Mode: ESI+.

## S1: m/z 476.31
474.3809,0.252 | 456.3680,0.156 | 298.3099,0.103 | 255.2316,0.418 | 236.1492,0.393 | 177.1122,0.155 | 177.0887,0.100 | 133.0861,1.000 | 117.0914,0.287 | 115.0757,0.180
Fragments with one fitting formula: 117.0914 C6H13O2+, 115.0757 C6H11O2+. No formula scored well. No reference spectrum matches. RT = 1903 s

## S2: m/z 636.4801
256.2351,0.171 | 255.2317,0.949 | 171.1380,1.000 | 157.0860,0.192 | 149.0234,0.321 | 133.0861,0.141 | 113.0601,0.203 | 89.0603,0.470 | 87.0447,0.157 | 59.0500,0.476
Fragments with one fitting formula: 113.0601 C6H9O2+, 89.0603 C4H9O2+, 87.0447 C4H7O2+, 59.0500 C3H7O+. No formula scored well. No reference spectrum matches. RT = 1903 s

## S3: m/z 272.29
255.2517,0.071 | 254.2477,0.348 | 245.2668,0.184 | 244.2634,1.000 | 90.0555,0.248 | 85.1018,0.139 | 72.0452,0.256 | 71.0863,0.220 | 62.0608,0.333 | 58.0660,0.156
Fragments with one fitting formula: 72.0452 C3H6NO+, 71.0863 C5H11+, 62.0608 C2H8NO+, 58.0660 C3H8N+. No formula scored well. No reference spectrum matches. RT = 1902 s

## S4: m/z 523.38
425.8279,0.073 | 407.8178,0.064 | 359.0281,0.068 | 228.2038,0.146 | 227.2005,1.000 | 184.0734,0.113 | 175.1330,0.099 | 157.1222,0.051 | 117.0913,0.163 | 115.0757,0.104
Fragments with one fitting formula: 117.0913 C6H13O2+, 115.0757 C6H11O2+. No formula scored well. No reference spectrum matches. RT = 1902 s

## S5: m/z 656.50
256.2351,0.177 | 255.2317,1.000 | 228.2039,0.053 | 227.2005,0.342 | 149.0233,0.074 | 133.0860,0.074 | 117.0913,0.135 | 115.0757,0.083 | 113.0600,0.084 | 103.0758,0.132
Fragments with one fitting formula: 117.0913 C6H13O2+, 115.0757 C6H11O2+, 113.0600 C6H9O2+, 103.0758 C5H11O2+. No formula scored well. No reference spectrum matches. RT = 1903 s

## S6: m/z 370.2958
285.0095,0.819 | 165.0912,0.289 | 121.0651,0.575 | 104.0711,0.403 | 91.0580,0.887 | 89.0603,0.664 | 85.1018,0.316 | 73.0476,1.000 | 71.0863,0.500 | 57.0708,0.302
Fragments with one fitting formula: 121.0651 C8H9O+, 104.0711 C4H10NO2+, 89.0603 C4H9O2+, 85.1018 C6H13+, 71.0863 C5H11+, 57.0708 C4H9+. No formula scored well. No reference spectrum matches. RT = 1903 s

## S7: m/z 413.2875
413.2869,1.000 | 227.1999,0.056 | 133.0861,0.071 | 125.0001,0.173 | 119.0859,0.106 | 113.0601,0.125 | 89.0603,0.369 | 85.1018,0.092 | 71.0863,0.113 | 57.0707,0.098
Fragments with one fitting formula: 119.0859 C9H11+, 113.0601 C6H9O2+, 89.0603 C4H9O2+, 85.1018 C6H13+, 71.0863 C5H11+, 57.0707 C4H9+. No formula scored well. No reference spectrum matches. RT = 1903 s

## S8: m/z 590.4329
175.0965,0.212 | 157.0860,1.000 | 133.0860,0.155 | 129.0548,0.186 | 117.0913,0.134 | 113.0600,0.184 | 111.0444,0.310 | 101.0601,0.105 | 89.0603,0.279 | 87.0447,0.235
Fragments with one fitting formula: 117.0913 C6H13O2+, 113.0600 C6H9O2+, 111.0444 C6H7O2+, 101.0601 C5H9O2+, 89.0603 C4H9O2+, 87.0447 C4H7O2+. No formula scored well. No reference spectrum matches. RT = 1904 s

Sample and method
Species: Theonella swinhoei
Instrument: Q Exactive
Preparation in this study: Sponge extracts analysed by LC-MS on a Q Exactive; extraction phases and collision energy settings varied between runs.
Dataset: Theonella swinhoei (white chemotype)
